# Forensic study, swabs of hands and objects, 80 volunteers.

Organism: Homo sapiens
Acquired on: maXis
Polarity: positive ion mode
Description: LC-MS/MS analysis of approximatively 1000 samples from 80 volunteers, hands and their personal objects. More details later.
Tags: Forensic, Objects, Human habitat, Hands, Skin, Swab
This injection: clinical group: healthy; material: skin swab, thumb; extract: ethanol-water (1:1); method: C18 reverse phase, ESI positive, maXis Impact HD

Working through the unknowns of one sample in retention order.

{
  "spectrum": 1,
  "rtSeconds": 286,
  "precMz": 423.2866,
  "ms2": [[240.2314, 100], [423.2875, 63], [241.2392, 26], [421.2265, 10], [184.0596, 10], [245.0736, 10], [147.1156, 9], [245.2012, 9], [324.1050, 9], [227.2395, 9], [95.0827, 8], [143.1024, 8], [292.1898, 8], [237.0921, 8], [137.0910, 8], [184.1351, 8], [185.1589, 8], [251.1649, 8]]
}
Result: Tentatively CCCCCCCCCCCC(=O)NCCC[N+](C)(C)CC(O)CS(=O)(=O)[O-] or a related isomer (C20H42N2O5S, [M+H]+). Likely class: Fatty Acyls. Estimated probability 0.51.
Assigned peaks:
- 137.0910 = C4H13N2O3+
- 147.1156 = C11H15+
- 184.0596 = C8H10NO4+
- 240.2314 = C15H30NO+
- 423.2875 = C20H43N2O5S+ (precursor)
Structure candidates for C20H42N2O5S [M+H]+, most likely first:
- CCCCCCCCCCCC(=O)NCCC[N+](C)(C)CC(O)CS(=O)(=O)[O-]: 51%
- CCCCCCCCCCCC(=O)NCCC[N+](C)(C)CC([O-])CS(=O)(=O)O: 4%
- CCCCCCCCCCCC(=O)NCCC[N+](C)(C)CC(CO)S(=O)(=O)[O-]: 4%
- not listed: 41%

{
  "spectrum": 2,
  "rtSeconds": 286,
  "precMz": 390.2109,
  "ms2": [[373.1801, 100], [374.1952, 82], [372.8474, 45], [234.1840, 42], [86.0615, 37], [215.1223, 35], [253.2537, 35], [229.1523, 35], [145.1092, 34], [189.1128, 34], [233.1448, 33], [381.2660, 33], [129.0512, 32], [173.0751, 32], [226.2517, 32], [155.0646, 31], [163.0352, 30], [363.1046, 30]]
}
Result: Ion formula probably C18H32NO8+. The call may need more than this one scan. Much of the strong signal is not assigned to this ion.

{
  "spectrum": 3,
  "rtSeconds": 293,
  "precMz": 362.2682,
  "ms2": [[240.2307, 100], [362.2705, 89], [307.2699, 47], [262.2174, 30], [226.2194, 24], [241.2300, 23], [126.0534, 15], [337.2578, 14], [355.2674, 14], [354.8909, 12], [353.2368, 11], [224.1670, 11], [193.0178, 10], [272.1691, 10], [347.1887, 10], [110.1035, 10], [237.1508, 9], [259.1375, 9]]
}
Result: C22H36NO3+; most likely C22H35NO3 as [M+H]+. No structure assigned.

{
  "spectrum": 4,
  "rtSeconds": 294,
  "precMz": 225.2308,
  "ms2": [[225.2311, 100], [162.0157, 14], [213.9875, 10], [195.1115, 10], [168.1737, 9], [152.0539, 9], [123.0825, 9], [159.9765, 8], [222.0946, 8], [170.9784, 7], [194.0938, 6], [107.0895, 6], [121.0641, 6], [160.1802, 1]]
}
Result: Fragments with one fitting formula: 168.1737 C11H22N+.

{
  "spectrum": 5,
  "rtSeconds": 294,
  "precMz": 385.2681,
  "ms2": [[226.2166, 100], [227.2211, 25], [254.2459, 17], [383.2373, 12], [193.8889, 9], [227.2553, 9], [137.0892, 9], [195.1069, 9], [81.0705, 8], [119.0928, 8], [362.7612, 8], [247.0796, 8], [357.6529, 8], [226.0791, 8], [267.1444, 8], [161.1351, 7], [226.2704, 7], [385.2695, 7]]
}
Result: Ion formula probably C20H37N2O5+. Estimated probability 0.57.
Assigned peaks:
- 81.0705 = C6H9+
- 226.2166 = C14H28NO+
- 254.2459 = C16H32NO+
- 385.2695 = C20H37N2O5+ (precursor)

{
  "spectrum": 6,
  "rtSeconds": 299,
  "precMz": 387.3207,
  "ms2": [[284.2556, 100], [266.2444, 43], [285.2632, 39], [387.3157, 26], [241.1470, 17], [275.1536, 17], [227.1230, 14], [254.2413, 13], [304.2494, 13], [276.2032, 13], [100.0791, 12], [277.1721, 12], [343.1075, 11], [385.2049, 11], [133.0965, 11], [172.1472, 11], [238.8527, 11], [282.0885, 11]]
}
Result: Fragments with one fitting formula: 133.0965 C5H13N2O2+.

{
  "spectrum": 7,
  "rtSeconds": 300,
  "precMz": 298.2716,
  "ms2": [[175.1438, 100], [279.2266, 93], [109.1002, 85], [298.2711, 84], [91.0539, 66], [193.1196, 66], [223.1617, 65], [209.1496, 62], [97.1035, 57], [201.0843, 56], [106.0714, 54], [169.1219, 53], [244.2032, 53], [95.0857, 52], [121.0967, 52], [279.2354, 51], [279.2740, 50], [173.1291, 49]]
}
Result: Ion formula probably C18H36NO2+. This scan alone may not settle the call. Much of the strong signal is not assigned to this ion.

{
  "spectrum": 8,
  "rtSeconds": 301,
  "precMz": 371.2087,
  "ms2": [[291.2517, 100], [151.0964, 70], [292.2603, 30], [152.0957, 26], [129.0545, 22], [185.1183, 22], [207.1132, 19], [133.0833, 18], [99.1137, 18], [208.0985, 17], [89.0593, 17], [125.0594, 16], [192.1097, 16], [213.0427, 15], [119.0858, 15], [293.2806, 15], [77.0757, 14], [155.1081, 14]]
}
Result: Precursor loses SO3 to 291.2517. Fragments with one fitting formula: 119.0858 C9H11+, 89.0593 C4H9O2+. Possible markers: 89.0593 (polyethylene glycol unit).
